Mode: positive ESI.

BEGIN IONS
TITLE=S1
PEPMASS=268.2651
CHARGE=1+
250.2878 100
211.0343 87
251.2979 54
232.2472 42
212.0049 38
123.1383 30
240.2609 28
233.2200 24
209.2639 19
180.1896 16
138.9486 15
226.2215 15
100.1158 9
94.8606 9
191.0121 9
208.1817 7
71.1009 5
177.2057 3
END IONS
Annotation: Ion formula probably C17H34NO+. A better scan would help confirm this. Much of the strong signal is not assigned to this ion. Eluted at 7.3 min.

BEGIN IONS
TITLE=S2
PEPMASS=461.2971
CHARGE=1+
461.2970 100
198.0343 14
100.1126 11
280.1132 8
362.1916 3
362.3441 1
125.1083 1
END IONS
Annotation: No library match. Candidate ion formulas, none certain: C33H37N2+ (93% of fragment height); C25H41N4O2S+ (93% of fragment height). The first would be C33H36N2 as [M+H]+. Assuming C33H37N2+: fragment formulas: 362.1916 C27H24N+, 280.1132 C21H14N+, 125.1083 C7H13N2+, 100.1126 C6H14N+. Eluted at 7.3 min.

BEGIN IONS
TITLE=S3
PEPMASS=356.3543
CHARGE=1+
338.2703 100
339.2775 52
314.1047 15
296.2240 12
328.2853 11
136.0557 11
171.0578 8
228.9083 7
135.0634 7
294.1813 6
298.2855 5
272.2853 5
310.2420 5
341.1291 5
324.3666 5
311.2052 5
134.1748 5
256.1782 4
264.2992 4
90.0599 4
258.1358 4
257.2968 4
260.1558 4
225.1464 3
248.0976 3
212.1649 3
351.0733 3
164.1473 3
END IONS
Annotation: Ion formula probably C22H46NO2+. Much of the strong signal is not assigned to this ion. Eluted at 7.7 min.

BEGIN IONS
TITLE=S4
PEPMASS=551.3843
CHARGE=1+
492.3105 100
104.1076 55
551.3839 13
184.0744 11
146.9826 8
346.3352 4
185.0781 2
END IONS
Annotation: Ion formula probably C32H52N2NaO4+. This ion alone may not settle the call. Eluted at 7.8 min.
Annotated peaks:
m/z 104.1076 C5H14NO+
m/z 184.0744 C10H11NNaO+
m/z 492.3105 C29H43NNaO4+ (C3H9N lost)
m/z 551.3839 C32H52N2NaO4+ (precursor)

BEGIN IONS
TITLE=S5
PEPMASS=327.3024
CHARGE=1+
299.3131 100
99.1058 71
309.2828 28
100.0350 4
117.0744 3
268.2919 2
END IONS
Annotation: Ion formula probably C19H39N2O2+. A better scan would help confirm this. Much of the strong signal is not assigned to this ion. Eluted at 7.3 min.

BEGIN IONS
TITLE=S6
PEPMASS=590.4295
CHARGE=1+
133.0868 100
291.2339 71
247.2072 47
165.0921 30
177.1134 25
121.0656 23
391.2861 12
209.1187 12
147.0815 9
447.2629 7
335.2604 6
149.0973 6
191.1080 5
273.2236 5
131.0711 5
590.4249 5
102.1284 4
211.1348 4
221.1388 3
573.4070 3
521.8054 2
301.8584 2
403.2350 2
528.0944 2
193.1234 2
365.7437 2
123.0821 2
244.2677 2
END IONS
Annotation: [M+NH4]+ of C31H56O9; a weak lead is CCCCCCCCCc1ccc(OCCOCCOCCOCCOCCOCCOCCOCCO)cc1 or something close to it. Eluted at 7.2 min.
Chance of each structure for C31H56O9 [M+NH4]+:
CCCCCCCCCc1ccc(OCCOCCOCCOCCOCCOCCOCCOCCO)cc1 32%
CCCCCCC(C)(C)c1ccc(OCCOCCOCCOCCOCCOCCOCCOCCO)cc1 6%
CCC(C)CCC(CC)c1ccc(OCCOCCOCCOCCOCCOCCOCCOCCO)cc1 4%
CCCCC(CCCC)c1ccc(OCCOCCOCCOCCOCCOCCOCCOCCO)cc1 4%
CCCCCC(C)(CC)c1ccc(OCCOCCOCCOCCOCCOCCOCCOCCO)cc1 3%
other 51%
Annotated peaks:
m/z 121.0656 C8H9O+
m/z 131.0711 C6H11O3+
m/z 147.0815 C10H11O+
m/z 149.0973 C10H13O+
m/z 165.0921 C10H13O2+
m/z 191.1080 C12H15O2+
m/z 209.1187 C12H17O3+
m/z 247.2072 C17H27O+
m/z 273.2236 C19H29O+
m/z 291.2339 C19H31O2+
m/z 447.2629 C22H39O9+
m/z 590.4249 C31H60NO9+ (precursor)

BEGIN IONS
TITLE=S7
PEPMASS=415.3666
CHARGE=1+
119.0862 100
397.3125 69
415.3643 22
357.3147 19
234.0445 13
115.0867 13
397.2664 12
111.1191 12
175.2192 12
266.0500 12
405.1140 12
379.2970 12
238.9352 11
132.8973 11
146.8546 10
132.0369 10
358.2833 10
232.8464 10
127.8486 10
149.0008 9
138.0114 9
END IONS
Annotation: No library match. Formula: undetermined. Low-mass fragments fit 119.0862 C9H11+, 115.0867 C5H11N2O+. Eluted at 8.1 min.

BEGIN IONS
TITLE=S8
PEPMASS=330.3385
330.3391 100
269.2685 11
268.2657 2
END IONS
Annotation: Composition C20H44NO2+; not identified further. A better scan would help confirm this. Eluted at 7.8 min.

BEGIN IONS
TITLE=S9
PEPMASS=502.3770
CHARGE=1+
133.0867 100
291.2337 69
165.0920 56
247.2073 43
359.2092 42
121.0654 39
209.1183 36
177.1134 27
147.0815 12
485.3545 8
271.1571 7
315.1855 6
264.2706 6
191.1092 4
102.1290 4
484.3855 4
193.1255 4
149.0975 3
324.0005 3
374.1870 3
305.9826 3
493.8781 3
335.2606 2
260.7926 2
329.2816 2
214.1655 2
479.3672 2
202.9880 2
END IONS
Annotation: [M+NH4]+ of C27H48O7; a weak lead is CCCCCCCCCc1ccc(OCCOCCOCCOCCOCCOCCO)cc1 or something close to it. Class: Benzene and substituted derivatives. Eluted at 7.3 min.
Chance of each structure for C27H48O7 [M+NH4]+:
CCCCCCCCCc1ccc(OCCOCCOCCOCCOCCOCCO)cc1 37%
CCCCCCC(C)(C)c1ccc(OCCOCCOCCOCCOCCOCCO)cc1 29%
CCC(C)CCC(CC)c1ccc(OCCOCCOCCOCCOCCOCCO)cc1 4%
other 30%
Annotated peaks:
m/z 121.0654 C8H9O+
m/z 147.0815 C10H11O+
m/z 165.0920 C10H13O2+
m/z 209.1183 C12H17O3+
m/z 247.2073 C17H27O+
m/z 264.2706 C18H34N+
m/z 359.2092 C18H31O7+

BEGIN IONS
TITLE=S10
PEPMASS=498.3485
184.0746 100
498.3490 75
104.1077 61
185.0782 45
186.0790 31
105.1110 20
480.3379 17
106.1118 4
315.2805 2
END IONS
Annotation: Composition C24H51NO7P+; not identified further. Class: Glycerophospholipids. The selected precursor is its M+2 isotope peak. Eluted at 7.7 min.

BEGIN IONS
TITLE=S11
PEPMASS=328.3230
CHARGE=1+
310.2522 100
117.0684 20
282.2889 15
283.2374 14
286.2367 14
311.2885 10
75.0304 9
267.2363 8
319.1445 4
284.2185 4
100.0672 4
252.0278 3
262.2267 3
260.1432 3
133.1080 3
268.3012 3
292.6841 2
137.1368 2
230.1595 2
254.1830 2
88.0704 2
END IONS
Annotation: Ion formula probably C20H42NO2+. Much of the strong signal is not assigned to this ion. Eluted at 7.6 min.

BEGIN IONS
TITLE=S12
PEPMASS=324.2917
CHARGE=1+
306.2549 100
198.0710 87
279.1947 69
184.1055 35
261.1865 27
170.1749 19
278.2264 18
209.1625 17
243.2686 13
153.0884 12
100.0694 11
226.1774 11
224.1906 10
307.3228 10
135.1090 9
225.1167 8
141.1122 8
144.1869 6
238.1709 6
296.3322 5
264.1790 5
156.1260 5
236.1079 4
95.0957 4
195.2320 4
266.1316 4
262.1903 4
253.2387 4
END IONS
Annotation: Ion formula probably C20H38NO2+. Much of the strong signal is not assigned to this ion. Eluted at 7.3 min.

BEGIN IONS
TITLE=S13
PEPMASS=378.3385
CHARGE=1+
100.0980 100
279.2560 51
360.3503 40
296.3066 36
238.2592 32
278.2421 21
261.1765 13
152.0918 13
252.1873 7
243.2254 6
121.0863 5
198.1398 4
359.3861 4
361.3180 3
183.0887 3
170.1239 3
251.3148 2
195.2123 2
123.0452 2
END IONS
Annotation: Ion formula probably C24H44NO2+. Much of the strong signal is not assigned to this ion. Eluted at 8.0 min.

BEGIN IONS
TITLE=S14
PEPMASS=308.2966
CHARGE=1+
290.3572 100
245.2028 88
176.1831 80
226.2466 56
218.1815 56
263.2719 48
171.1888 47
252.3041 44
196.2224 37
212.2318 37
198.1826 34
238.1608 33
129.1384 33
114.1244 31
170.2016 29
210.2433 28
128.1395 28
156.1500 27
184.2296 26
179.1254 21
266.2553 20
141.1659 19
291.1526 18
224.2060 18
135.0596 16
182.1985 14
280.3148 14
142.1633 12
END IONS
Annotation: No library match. Formula: undetermined. Eluted at 7.2 min.

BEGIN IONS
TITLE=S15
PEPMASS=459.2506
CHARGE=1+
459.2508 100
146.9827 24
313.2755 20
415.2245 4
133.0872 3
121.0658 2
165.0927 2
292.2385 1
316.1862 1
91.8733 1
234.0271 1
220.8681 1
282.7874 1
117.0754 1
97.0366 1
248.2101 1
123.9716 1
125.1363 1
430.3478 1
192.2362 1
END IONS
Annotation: C21H41NaO7P+; most likely C21H41O7P as [M+Na]+. No structure assigned. Class: Glycerophospholipids. Eluted at 7.8 min.
Chance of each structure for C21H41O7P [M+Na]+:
C=COP(=O)(O)OCC(O)COC(=O)CCCCCCCCCCCCCCC 25%
CCCCCCCCCCCCCCCC(=O)OCC(O)COP1(=O)OCCO1 (in silico) 10%
other 65%
Annotated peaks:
m/z 121.0658 C8H9O+
m/z 133.0872 C6H13O3+
m/z 146.9827 C2H5NaO4P+
m/z 165.0927 C10H13O2+
m/z 313.2755 C19H37O3+
m/z 415.2245 C19H37NaO6P+ (C2H4O lost)
m/z 459.2508 C21H41NaO7P+ (precursor)

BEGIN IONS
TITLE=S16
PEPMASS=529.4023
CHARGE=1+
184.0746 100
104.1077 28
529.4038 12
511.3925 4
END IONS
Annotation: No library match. Candidate ion formulas, none certain: C32H53N2O4+ (93% of fragment height). Assuming C32H53N2O4+: fragment formulas: 511.3925 C32H51N2O3+, 104.1077 C5H14NO+. Eluted at 7.8 min.

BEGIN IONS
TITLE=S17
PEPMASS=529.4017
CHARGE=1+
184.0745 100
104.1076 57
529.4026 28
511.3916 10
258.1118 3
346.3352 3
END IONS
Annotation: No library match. Candidate ion formulas, none certain: C32H53N2O4+ (89% of fragment height). The first would be C32H52N2O4 as [M+H]+. Assuming C32H53N2O4+: fragment formulas: 511.3916 C32H51N2O3+, 104.1076 C5H14NO+. Eluted at 8.0 min.

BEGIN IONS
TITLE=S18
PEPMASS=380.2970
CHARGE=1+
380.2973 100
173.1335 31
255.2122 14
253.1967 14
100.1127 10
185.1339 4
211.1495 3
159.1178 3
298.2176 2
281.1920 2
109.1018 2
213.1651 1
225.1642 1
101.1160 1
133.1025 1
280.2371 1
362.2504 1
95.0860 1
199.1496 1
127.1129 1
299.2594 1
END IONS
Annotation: C26H38NO+; most likely C26H37NO as [M+H]+. No structure assigned. Eluted at 7.8 min.
Annotated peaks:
m/z 100.1127 C6H14N+
m/z 109.1018 C8H13+
m/z 159.1178 C12H15+
m/z 173.1335 C13H17+
m/z 185.1339 C14H17+
m/z 211.1495 C16H19+
m/z 213.1651 C16H21+
m/z 225.1642 C17H21+
m/z 253.1967 C19H25+
m/z 255.2122 C19H27+
m/z 281.1920 C20H25O+ (C6H13N lost)
m/z 298.2176 C20H28NO+ (C6H10 lost)
m/z 380.2973 C26H38NO+ (precursor)

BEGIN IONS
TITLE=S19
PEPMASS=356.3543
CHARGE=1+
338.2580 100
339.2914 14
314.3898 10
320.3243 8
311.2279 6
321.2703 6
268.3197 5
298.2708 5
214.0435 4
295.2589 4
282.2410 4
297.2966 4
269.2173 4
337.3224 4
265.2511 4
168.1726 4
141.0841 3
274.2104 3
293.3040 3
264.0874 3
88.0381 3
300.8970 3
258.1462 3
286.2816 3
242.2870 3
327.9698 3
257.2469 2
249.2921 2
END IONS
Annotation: Ion formula probably C22H46NO2+. Much of the strong signal is not assigned to this ion. Eluted at 7.3 min.

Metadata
Organism: Homo sapiens
MS platform: LTQ Orbitrap Velos
Study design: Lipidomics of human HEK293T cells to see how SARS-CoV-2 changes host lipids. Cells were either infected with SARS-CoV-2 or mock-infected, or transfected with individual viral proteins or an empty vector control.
Material: cells
Strain: HEK293T
Treatment: viral protein NSP9 plasmid
Time: 48 h
Data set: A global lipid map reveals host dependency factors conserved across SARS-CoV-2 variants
